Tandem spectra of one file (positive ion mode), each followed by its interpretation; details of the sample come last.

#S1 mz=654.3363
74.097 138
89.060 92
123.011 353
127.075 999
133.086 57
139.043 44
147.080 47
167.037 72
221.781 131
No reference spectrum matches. No confident formula. Fragments with one fitting formula: 133.086 C6H13O3+, 127.075 C7H11O2+, 89.060 C4H9O2+, 74.097 C4H12N+. Eluted at 5.2 min.

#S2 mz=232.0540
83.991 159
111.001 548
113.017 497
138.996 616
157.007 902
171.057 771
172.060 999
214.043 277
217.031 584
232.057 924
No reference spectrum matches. No confident formula. Losses from the precursor: H2O to 214.043. Eluted at 5.9 min.

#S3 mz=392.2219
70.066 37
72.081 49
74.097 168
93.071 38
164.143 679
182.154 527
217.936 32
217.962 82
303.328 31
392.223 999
Tentatively Trospium, O=C(OC1CC2CCC(C1)[N+]21CCCC1)C(O)(c1ccccc1)c1ccccc1 (C25H30NO3, [M]+). Eluted at 4.9 min.
Fragment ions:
392.223 = precursor
182.154 = C11H20NO+
164.143 = C11H18N+
93.071 = C7H9+
74.097 = C4H12N+
72.081 = C4H10N+
70.066 = C4H8N+
Structure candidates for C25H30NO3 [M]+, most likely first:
Trospium, O=C(OC1CC2CCC(C1)[N+]21CCCC1)C(O)(c1ccccc1)c1ccccc1, p=69%
other, p=31%

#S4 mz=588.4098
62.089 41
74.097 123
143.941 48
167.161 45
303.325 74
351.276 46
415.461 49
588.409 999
Ion formula probably C30H55N5NaO5+. This ion alone may not settle the call. Eluted at 4.3 min.

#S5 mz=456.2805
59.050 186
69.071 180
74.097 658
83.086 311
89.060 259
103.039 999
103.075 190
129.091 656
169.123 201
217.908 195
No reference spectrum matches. No confident formula. Fragments with one fitting formula: 169.123 C10H17O2+, 129.091 C7H13O2+, 103.075 C5H11O2+, 103.039 C4H7O3+, 89.060 C4H9O2+, 83.086 C6H11+. Often a marker: 89.060 (polyethylene glycol unit); isomers are possible. Eluted at 5.5 min.

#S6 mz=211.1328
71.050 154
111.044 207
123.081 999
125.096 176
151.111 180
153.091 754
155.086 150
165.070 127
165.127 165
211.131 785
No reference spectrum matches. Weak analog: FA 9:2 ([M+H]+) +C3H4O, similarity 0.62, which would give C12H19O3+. Ranked ion formulas (unconfirmed): C12H19O3+, score 0.88. Under C12H19O3+: fragment formulas: 165.127 C11H17O+, 153.091 C9H13O2+, 151.111 C10H15O+, 125.096 C8H13O+, 123.081 C8H11O+, 111.044 C6H7O2+, 71.050 C4H7O+. Losses from the precursor: CH2O2 to 165.127, C2H4O2 to 151.111. Eluted at 6.1 min.

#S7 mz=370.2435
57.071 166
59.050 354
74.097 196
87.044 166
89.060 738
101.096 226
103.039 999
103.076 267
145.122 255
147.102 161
Tentatively CCCCOCCOCCOCCOCCOCCOCC(=O)O (C16H32O8, [M+NH4]+). Eluted at 5.5 min.
Fragment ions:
147.102 = C7H15O3+
145.122 = C8H17O2+
103.076 = C5H11O2+
103.039 = C4H7O3+
101.096 = C6H13O+
89.060 = C4H9O2+
87.044 = C4H7O2+
59.050 = C3H7O+
57.071 = C4H9+
Structure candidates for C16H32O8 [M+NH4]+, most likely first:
CCCCOCCOCCOCCOCCOCCOCC(=O)O, p=63%
CC(C)(C)OC(=O)COCCOCCOCCOCCOCCO, p=3%
other, p=34%

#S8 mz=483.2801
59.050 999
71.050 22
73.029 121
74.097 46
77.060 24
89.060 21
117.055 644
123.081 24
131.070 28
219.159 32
Ion formula probably C22H43O11+. This ion alone may not settle the call. Eluted at 6.3 min.
Fragment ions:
117.055 = C5H9O3+
73.029 = C3H5O2+
59.050 = C3H7O+

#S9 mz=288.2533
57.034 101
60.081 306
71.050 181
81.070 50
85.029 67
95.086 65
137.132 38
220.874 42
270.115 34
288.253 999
Likely formula C16H33NO3 ([M+H]+, ion C16H34NO3+). Eluted at 4.3 min.
Fragment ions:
288.253 = precursor
137.132 = C10H17+ (loss of C6H17NO3)
95.086 = C7H11+ (loss of C9H23NO3)
85.029 = C4H5O2+
81.070 = C6H9+
71.050 = C4H7O+
60.081 = C3H10N+
57.034 = C3H5O+

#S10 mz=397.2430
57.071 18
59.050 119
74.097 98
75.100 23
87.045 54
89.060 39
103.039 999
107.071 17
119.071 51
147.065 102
Likely formula C18H36O9 ([M+H]+, ion C18H37O9+). Eluted at 4.8 min.
Fragment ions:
147.065 = C6H11O4+
119.071 = C5H11O3+
103.039 = C4H7O3+
87.045 = C4H7O2+
59.050 = C3H7O+
Structure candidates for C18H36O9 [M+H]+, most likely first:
CCCCOCCOCCOCCOCCOCCOCCOCC(=O)O, p=21%
CC(C)(C)OC(=O)COCCOCCOCCOCCOCCOCCO, p=13%
other, p=66%

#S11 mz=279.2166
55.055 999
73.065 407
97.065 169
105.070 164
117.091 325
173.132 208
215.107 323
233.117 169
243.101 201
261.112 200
Ion formula probably C14H31O5+. Eluted at 5.9 min.
Fragment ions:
117.091 = C6H13O2+ (loss of C8H18O3)
105.070 = C8H9+ (loss of C6H22O5)
97.065 = C6H9O+ (loss of C8H22O4)
73.065 = C4H9O+
55.055 = C4H7+

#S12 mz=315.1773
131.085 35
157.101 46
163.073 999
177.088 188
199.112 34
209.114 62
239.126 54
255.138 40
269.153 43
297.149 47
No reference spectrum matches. No confident formula. Eluted at 5.0 min.

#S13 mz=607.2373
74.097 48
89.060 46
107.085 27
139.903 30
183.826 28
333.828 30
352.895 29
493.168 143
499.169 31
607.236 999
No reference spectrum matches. No confident formula. Fragments with one fitting formula: 107.085 C8H11+, 89.060 C4H9O2+, 74.097 C4H12N+. Often a marker: 89.060 (polyethylene glycol unit); isomers are possible. Eluted at 5.3 min.

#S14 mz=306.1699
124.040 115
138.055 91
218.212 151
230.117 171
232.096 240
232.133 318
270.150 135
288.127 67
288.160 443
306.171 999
Likely formula C17H23NO4 ([M+H]+, ion C17H24NO4+). Eluted at 5.2 min.
Fragment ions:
306.171 = precursor
288.160 = C17H22NO3+ (loss of H2O)
270.150 = C17H20NO2+ (loss of 2 H2O)
232.133 = C14H18NO2+ (loss of C3H6O2)
232.096 = C13H14NO3+ (loss of C4H10O)
230.117 = C14H16NO2+ (loss of C3H8O2)
138.055 = C7H8NO2+ (loss of C10H16O2)
124.040 = C6H6NO2+ (loss of C11H18O2)

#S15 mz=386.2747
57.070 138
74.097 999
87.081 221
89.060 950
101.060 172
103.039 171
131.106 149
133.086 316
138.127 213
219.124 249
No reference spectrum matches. No confident formula. Fragments with one fitting formula: 133.086 C6H13O3+, 103.039 C4H7O3+, 101.060 C5H9O2+, 89.060 C4H9O2+, 87.081 C5H11O+. Often a marker: 133.086 (polyethylene glycol unit), 89.060 (polyethylene glycol unit); isomers are possible. Eluted at 4.6 min.

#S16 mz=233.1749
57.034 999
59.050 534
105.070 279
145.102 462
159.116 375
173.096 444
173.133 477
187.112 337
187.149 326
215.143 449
Ion formula probably C12H25O4+. Eluted at 5.4 min.
Fragment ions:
145.102 = C11H13+ (loss of CH12O4)
105.070 = C8H9+ (loss of C4H16O4)
59.050 = C3H7O+ (loss of C9H18O3)
57.034 = C3H5O+ (loss of C9H20O3)

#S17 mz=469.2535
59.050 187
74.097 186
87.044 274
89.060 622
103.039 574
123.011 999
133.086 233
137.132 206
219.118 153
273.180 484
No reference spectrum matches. No confident formula. Fragments with one fitting formula: 137.132 C10H17+, 133.086 C6H13O3+, 103.039 C4H7O3+, 89.060 C4H9O2+, 87.044 C4H7O2+, 74.097 C4H12N+. Often a marker: 133.086 (polyethylene glycol unit), 89.060 (polyethylene glycol unit); isomers are possible. Eluted at 4.9 min.

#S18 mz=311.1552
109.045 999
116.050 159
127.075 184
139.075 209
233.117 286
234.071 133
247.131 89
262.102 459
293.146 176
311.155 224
[M+H]+ of C19H19FN2O, probably N-desmethyl-citalopram, CNCCCC1(c2ccc(F)cc2)OCc2cc(C#N)ccc21. Eluted at 5.0 min.
Fragment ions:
311.155 = precursor
293.146 = C19H18FN2+ (loss of H2O)
262.102 = C18H13FN+ (loss of CH7NO)
234.071 = C16H9FN+ (loss of C3H11NO)
109.045 = C7H6F+ fluorobenzyl
Structure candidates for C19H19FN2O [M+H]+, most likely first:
N-desmethyl-citalopram, CNCCCC1(c2ccc(F)cc2)OCc2cc(C#N)ccc21, p=88%
other, p=12%

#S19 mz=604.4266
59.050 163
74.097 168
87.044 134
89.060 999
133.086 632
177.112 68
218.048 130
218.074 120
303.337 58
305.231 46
Likely formula C28H58O12 ([M+NH4]+, ion C28H62NO12+). Eluted at 6.2 min.
Fragment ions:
177.112 = C8H17O4+
133.086 = C6H13O3+
89.060 = C4H9O2+
87.044 = C4H7O2+
59.050 = C3H7O+
Structure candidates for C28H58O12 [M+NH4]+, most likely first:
CC(CO)OCC(C)OCC(C)OCC(C)OCC(C)OCC(C)OCCOCCOCCOCCOCCO (in silico), p=9%
CC(O)COC(C)COC(C)COC(C)COC(C)COC(C)COCCOCCOCCOCCOCCO (in silico), p=4%
other, p=87%

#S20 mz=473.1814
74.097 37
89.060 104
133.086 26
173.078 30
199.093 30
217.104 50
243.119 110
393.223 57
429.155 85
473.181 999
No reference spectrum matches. No confident formula. Fragments with one fitting formula: 133.086 C6H13O3+, 89.060 C4H9O2+, 74.097 C4H12N+. Often a marker: 133.086 (polyethylene glycol unit), 89.060 (polyethylene glycol unit); isomers are possible. Eluted at 6.0 min.

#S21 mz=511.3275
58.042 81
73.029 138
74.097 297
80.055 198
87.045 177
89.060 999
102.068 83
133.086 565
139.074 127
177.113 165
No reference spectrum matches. No confident formula. Fragments with one fitting formula: 133.086 C6H13O3+, 89.060 C4H9O2+, 87.045 C4H7O2+. Often a marker: 133.086 (polyethylene glycol unit), 89.060 (polyethylene glycol unit); isomers are possible. Eluted at 5.4 min.

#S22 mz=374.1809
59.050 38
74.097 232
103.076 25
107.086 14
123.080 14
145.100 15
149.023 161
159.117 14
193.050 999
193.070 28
Ion formula probably C17H28NO8+. Eluted at 5.5 min.
Fragment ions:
193.050 = C10H9O4+ (loss of C7H19NO4)
149.023 = C8H5O3+
74.097 = C4H12N+

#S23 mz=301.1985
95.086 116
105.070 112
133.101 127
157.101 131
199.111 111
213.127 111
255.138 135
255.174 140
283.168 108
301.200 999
Composition C14H30NaO5+; not identified further. This ion alone may not settle the call. Eluted at 5.9 min.

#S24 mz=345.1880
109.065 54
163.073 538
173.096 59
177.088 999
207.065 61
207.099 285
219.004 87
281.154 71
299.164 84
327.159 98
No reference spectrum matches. No confident formula. Fragments with one fitting formula: 109.065 C7H9O+. Eluted at 6.2 min.

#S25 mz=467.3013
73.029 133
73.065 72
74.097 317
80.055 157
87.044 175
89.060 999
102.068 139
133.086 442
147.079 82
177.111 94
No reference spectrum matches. No confident formula. Fragments with one fitting formula: 133.086 C6H13O3+, 89.060 C4H9O2+, 87.044 C4H7O2+, 74.097 C4H12N+, 73.065 C4H9O+, 73.029 C3H5O2+. Often a marker: 133.086 (polyethylene glycol unit), 89.060 (polyethylene glycol unit); isomers are possible. Eluted at 5.2 min.

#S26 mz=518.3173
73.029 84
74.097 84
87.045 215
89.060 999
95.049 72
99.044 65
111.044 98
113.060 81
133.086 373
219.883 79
Likely formula C22H44O12 ([M+NH4]+, ion C22H48NO12+). This scan alone may not settle the call. Eluted at 4.4 min.
Fragment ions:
133.086 = C6H13O3+
113.060 = C6H9O2+
111.044 = C6H7O2+
99.044 = C5H7O2+
95.049 = C6H7O+
89.060 = C4H9O2+
87.045 = C4H7O2+
73.029 = C3H5O2+
Structure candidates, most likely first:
COC(=O)CCOCCOCCOCCOCCOCCOCCOCCOCCOCCO as [M+NH4]+, p=9%
OCCOCCOCCOCCOCCOC=COCCOCCOCCOCCOCCO as [M+NH4]+ (in silico), p=6%
NOCCOCCOCCOCCOCCOCCOCCOCCOCCOCCOCCO as [M+H]+, p=3%
other, p=82%

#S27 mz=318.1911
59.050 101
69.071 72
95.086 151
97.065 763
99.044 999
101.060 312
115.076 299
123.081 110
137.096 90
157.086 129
Likely formula C15H24O6 ([M+NH4]+, ion C15H28NO6+). Eluted at 5.4 min.
Fragment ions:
157.086 = C8H13O3+ (loss of C7H15NO3)
137.096 = C9H13O+ (loss of C6H15NO5)
123.081 = C8H11O+ (loss of C7H17NO5)
115.076 = C6H11O2+
101.060 = C5H9O2+
99.044 = C5H7O2+
97.065 = C6H9O+
95.086 = C7H11+
69.071 = C5H9+
59.050 = C3H7O+
Structure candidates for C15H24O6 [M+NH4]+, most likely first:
CC=COC1C(C2COC(C)(C)O2)OC2OC(C)(C)OC21, p=11%
other, p=89%

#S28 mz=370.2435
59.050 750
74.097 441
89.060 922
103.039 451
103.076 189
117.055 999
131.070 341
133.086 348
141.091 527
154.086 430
Ion formula probably C16H36NO8+. Eluted at 4.4 min.
Fragment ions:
154.086 = C8H12NO2+
141.091 = C8H13O2+
133.086 = C6H13O3+
131.070 = C6H11O3+
117.055 = C5H9O3+
103.076 = C5H11O2+
103.039 = C4H7O3+
89.060 = C4H9O2+
74.097 = C4H12N+
59.050 = C3H7O+

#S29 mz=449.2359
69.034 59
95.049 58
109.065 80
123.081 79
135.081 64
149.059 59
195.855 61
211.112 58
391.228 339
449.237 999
Likely formula C19H38O10 ([M+Na]+, ion C19H38NaO10+). This ion alone may not settle the call. Eluted at 4.4 min.
Fragment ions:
449.237 = precursor
211.112 = C15H15O+
149.059 = C9H9O2+
135.081 = C9H11O+
123.081 = C8H11O+
109.065 = C7H9O+
95.049 = C6H7O+
69.034 = C4H5O+

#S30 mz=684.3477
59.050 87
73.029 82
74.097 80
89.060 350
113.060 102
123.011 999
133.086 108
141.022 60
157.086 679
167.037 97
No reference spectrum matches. No confident formula. Fragments with one fitting formula: 157.086 C8H13O3+, 133.086 C6H13O3+, 113.060 C6H9O2+, 89.060 C4H9O2+, 74.097 C4H12N+, 59.050 C3H7O+. Often a marker: 89.060 (polyethylene glycol unit); isomers are possible. Eluted at 4.7 min.

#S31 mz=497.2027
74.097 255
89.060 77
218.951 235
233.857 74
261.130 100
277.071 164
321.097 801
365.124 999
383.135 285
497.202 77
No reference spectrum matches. No confident formula. Fragments with one fitting formula: 89.060 C4H9O2+, 74.097 C4H12N+. Eluted at 4.9 min.

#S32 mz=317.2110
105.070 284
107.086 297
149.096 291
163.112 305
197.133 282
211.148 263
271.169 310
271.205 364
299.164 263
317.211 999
Composition C20H29O3+; not identified further. Eluted at 5.7 min.
Fragment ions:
317.211 = precursor
271.169 = C18H23O2+ (loss of C2H6O)
211.148 = C16H19+ (loss of C4H10O3)
197.133 = C15H17+ (loss of C5H12O3)
163.112 = C11H15O+ (loss of C9H14O2)
149.096 = C10H13O+ (loss of C10H16O2)
107.086 = C8H11+
105.070 = C8H9+
Structure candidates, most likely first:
C=CC1(C)CC2CCC3C(C)(C(=O)O)CCCC3(C)C2=CC1=O as [M+H]+, p=5%
C=C1C(=O)C23CCC4C(C)(C(=O)O)CCCC4(C)C2CCC1C3 as [M+H]+, p=5%
CC(C)C1(O)C=C2C(=O)CC3C(C)(C(=O)O)CCCC3(C)C2CC1 as [M+H-H2O]+, p=4%
C=C1C(=O)C23CCC1CC2C1(C)CCCC(C)(C(=O)O)C1CC3 as [M+H]+, p=3%
other, p=83%

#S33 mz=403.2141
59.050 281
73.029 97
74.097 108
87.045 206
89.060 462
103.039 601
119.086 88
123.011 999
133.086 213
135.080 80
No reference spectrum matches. No confident formula. Fragments with one fitting formula: 135.080 C9H11O+, 133.086 C6H13O3+, 119.086 C9H11+, 103.039 C4H7O3+, 89.060 C4H9O2+, 87.045 C4H7O2+, 74.097 C4H12N+. Often a marker: 133.086 (polyethylene glycol unit), 89.060 (polyethylene glycol unit); isomers are possible. Eluted at 4.5 min.

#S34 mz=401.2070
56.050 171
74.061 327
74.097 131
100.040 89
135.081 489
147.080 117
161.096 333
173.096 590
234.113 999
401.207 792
Ion formula probably C22H29N2O5+. Eluted at 5.0 min.
Fragment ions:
401.207 = precursor
234.113 = C13H16NO3+ (loss of C9H13NO2)
173.096 = C12H13O+
161.096 = C11H13O+
147.080 = C10H11O+
135.081 = C9H11O+
100.040 = C4H6NO2+
74.097 = C4H12N+
74.061 = C3H8NO+
56.050 = C3H6N+

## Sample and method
Source given for the study: environmental samples
Instrument: Q Exactive HF
Preparation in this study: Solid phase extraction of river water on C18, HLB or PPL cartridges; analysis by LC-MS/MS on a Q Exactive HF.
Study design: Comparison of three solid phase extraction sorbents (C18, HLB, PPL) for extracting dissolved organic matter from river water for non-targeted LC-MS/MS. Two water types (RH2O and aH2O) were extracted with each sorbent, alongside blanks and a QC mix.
This injection: extract: PPL solid phase extraction; material: river water dissolved organic matter
Title: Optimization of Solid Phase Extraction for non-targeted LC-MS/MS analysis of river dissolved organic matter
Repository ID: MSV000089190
